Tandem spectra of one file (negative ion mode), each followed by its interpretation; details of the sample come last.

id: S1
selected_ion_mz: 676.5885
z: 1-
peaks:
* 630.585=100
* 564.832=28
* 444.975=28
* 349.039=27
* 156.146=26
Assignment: Best ion formula, uncertain: C42H78NO5-. tR 11.5 min. CE 25.

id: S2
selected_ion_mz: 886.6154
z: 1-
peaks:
* 102.955=100
* 281.248=49 (C18H33O2-)
* 826.630=29
* 337.312=22 (C22H41O2-)
* 335.296=12 (C22H39O2-)
* 580.953=8
* 363.326=7 (C24H43O2-)
* 112.984=7
* 309.278=7 (C18H38NaO2-)
* 580.875=7
* 253.215=6 (C14H30NaO2-)
* 366.011=4
* 580.680=4
* 255.233=4 (C16H31O2-)
* 240.193=4
Assignment: Best ion formula, uncertain: C46H90NNaO11P-. Another ion of the same compound would help confirm this. tR 12.0 min. CE 25.

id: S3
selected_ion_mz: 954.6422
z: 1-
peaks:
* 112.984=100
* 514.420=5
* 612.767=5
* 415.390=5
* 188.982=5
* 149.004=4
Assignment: Best ion formula, uncertain: C50H94NNaO12P-. Another ion of the same compound would help confirm this. tR 11.8 min. CE 25.

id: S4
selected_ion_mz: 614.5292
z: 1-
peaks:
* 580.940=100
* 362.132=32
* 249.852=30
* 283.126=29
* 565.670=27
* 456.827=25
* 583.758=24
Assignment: Reads as inorganic or metal-containing ion. tR 11.4 min. CE 25.

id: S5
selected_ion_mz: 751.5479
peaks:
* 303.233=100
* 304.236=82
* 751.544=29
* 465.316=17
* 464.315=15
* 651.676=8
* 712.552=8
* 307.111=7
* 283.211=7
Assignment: [M-H]- of PE O-38:5, C43H78NO7P. The selected precursor is its M+1 isotope peak. tR 10.6 min. CE 25.

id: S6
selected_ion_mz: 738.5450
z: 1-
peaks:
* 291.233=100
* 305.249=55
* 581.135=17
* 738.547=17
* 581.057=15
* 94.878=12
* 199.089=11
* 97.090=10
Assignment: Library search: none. Tentative formulas, best first: C42H77NO7P- 0.81. The first would be C42H78NO7P as [M-H]-. If C42H77NO7P-: fragment formulas: 305.249 C20H33O2-, 291.233 C19H31O2-. tR 10.7 min. CE 25.

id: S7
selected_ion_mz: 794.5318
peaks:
* 331.264=100 (C22H35O2-)
* 283.264=39 (C18H35O2-)
* 279.233=21 (C18H31O2-)
* 726.544=12 (C41H77NO7P- loss of CHNaO2)
* 281.248=9 (C18H33O2-)
* 480.310=6 (C23H47NO7P-)
* 140.011=5
* 305.248=4
* 196.037=3
* 331.305=3
* 287.275=2
Assignment: Best ion formula, uncertain: C42H78NNaO9P-. Another ion of the same compound would help confirm this. The spectrum may be mixed. tR 10.6 min. CE 25.

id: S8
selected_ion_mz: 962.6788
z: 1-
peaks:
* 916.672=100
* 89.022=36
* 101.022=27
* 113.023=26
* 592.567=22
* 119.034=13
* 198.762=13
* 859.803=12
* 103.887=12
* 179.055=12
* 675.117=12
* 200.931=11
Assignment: Ion formula C51H96NO15-; adduct and structure open. tR 10.4 min. CE 25.

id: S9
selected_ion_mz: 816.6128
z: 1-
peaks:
* 281.249=100 (C18H33O2-)
* 279.233=57 (C18H31O2-)
* 756.591=57 (C43H83NO7P- loss of C2H4O2)
* 283.264=21 (C18H35O2-)
* 729.545=20 (C41H78O8P- loss of C4H9NO)
* 419.257=17 (C21H40O6P-)
* 152.995=15 (C3H6O5P-)
* 309.279=12 (C20H37O2-)
* 307.265=11 (C20H35O2-)
* 492.345=7 (C25H51NO6P-)
* 78.957=6
* 494.365=6
* 437.265=5
* 311.296=4 (C20H39O2-)
* 84.067=4
* 447.288=3
* 445.270=3
Assignment: Tentatively the lipid PC O-36:2 (C44H86NO7P, [M+HCOO]-). tR 10.5 min. CE 25.

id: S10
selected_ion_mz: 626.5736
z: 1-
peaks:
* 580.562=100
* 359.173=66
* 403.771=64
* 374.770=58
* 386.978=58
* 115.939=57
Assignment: Best ion formula, uncertain: C38H76NO5-. Some main peaks are unassigned, so the spectrum may be mixed. tR 11.8 min. CE 25.

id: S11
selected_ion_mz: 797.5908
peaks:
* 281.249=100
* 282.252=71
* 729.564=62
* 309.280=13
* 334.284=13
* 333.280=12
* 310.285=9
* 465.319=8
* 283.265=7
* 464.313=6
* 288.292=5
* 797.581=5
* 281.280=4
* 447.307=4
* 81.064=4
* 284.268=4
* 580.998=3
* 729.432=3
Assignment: Ion formula C45H83NO8P-; adduct and structure open. The selected precursor is its M+1 isotope peak. The spectrum may be mixed. tR 11.5 min. CE 25.

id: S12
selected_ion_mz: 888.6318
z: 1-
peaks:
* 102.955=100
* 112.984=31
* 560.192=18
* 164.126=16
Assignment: Best ion formula, uncertain: C46H92NNaO11P-. Another ion of the same compound would help confirm this. tR 12.4 min. CE 25.

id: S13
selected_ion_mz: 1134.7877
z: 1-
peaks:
* 179.055=100 (C6H11O6-)
* 89.023=97
* 1134.784=84 (precursor)
* 161.045=79 (C6H9O5-)
* 101.023=76
* 221.067=75 (C8H13O7-)
* 143.034=52
* 113.023=47
* 810.682=45 (C48H92NO8-)
* 119.033=27
* 648.629=23 (C42H82NO3-)
* 230.162=20
* 263.077=16 (C10H15O8-)
* 1103.397=11
* 430.368=10 (C28H48NO2-)
* 85.027=10
* 303.024=9
* 322.909=9
Assignment: Tentatively CCCCCCCCCCCCCC=CC(O)C(COC1OC(COC2OC(CO)C(OC3OC(CO)C(O)C(O)C3O)C(O)C2O)C(O)C(O)C1O)NC(=O)CCCCCCCCCCCCCCCCCCCCCCC or a related isomer (C60H113NO18, [M-H]-). Class: Sphingolipids. Another ion of the same compound would help confirm this. tR 12.4 min. CE 25.

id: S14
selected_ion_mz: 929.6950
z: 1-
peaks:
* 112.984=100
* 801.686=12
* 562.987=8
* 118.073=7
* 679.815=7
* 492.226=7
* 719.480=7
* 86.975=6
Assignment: Best ion formula, uncertain: C49H99N2NaO10P-. Another ion of the same compound would help confirm this. tR 13.2 min. CE 25.

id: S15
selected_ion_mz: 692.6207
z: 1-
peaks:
* 646.616=100 (C42H80NO3- loss of CH2O2)
* 97.478=40
* 392.388=15
* 152.538=8
* 116.357=8
* 240.210=8
* 79.517=7
* 109.324=7
Assignment: Ion formula C43H82NO5-; adduct and structure open. Class: Sphingolipids. tR 13.2 min. CE 25.

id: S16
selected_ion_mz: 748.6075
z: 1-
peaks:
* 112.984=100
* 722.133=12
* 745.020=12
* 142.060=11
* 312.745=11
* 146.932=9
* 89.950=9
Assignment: Best ion formula, uncertain: C43H83NNaO7-. Another ion of the same compound would help confirm this. tR 13.6 min. CE 25.

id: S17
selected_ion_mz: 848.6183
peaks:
* 301.218=100 (C20H29O2-)
* 367.357=57 (C24H47O2-)
* 580.863=49
* 848.621=39 (precursor)
* 257.227=29 (C19H29-)
* 144.856=18
* 99.126=18
* 185.053=17
* 819.801=17
Assignment: Tentatively the lipid PE 44:5 (C49H88NO8P, [M-H]-). tR 12.5 min. CE 25.

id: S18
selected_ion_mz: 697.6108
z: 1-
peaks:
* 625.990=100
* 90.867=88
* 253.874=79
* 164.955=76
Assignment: Reads as inorganic or metal-containing ion. tR 13.6 min. CE 25.

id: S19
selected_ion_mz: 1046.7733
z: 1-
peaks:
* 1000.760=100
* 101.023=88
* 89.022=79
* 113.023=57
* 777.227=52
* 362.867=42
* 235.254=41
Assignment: Best ion formula, uncertain: C57H108NO15-. Some main peaks are unassigned, so the spectrum may be mixed. tR 12.9 min. CE 25.

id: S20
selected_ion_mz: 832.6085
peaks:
* 281.249=100 (C18H33O2-)
* 772.616=41
* 283.264=41 (C18H35O2-)
* 580.941=26
* 580.857=12
* 772.766=10
* 234.125=9
* 484.026=9
* 168.040=9
* 316.287=9
* 295.229=8
Assignment: Tentatively the lipid PC 36:1 (C44H86NO8P, [M+HCOO]-). A better scan would help confirm this. tR 12.2 min. CE 25.

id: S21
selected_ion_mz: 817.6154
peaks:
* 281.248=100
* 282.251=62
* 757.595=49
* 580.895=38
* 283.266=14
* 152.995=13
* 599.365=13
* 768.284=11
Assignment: Best ion formula, uncertain: C45H87NO9P-. The selected precursor is its M+1 isotope peak. tR 11.4 min. CE 25.

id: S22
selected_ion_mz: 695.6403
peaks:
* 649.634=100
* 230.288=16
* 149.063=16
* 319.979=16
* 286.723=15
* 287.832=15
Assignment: Best ion formula, uncertain: C43H84NO5-. The selected precursor is its M+1 isotope peak. tR 13.5 min. CE 25.

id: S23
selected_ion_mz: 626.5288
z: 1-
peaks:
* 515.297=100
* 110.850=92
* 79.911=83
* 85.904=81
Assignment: Reads as inorganic or metal-containing ion. tR 11.0 min. CE 25.

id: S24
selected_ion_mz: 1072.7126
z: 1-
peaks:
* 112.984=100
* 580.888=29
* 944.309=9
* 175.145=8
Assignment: Best ion formula, uncertain: C55H103NNaO17-. Another ion of the same compound would help confirm this. tR 12.1 min. CE 25.

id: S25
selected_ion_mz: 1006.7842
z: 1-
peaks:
* 281.249=100 (C18H33O2-)
* 1006.785=29 (precursor)
* 365.975=10
* 835.141=9
* 553.223=9
* 107.964=8
* 340.674=8
* 123.164=7
Assignment: Likely formula C59H110NO9P ([M-H]-, ion C59H109NO9P-). tR 13.9 min. CE 25.
Candidates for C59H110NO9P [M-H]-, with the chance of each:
CCCCCCCCC=CCCCCCCCC(=O)NCCOP(=O)(O)OCC(COC(=O)CCCCCCCC=CCCCCCCCC)OC(=O)CCCCCCCC=CCCCCCCCC, p=9%
CCCCCCCCC=CCCCCCCCC(=O)OCC(COP(=O)(O)OC(CN)C(=O)CCCCCCCC=CCCCCCCCC)OC(=O)CCCCCCCC=CCCCCCCCC, p=4%
CCCCCC=CCC=CCCCCCCCC(=O)NCCOP(=O)(O)OCC(COC(=O)CCCCC=CCCCCCCCCCCC)OC(=O)CCCCCCCCCCCCCCCCC, p=3%
other, p=84%

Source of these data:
Organism or sample type: Homo sapiens
Instrument: Thermo Q Exactive Orbitrap
Material: renal cancer cells
Medium: DMEM with 10% fetal bovine serum
Genotype: STBD1 knockdown (shSTBD1)
Extract: methanol-chloroform lipid extraction
Strain: RCC4
Method: negative ion mode
Project: Targeted Lipidomic Profiling of STBD1 Knockdown in Clear Cell Renal Carcinoma Cells
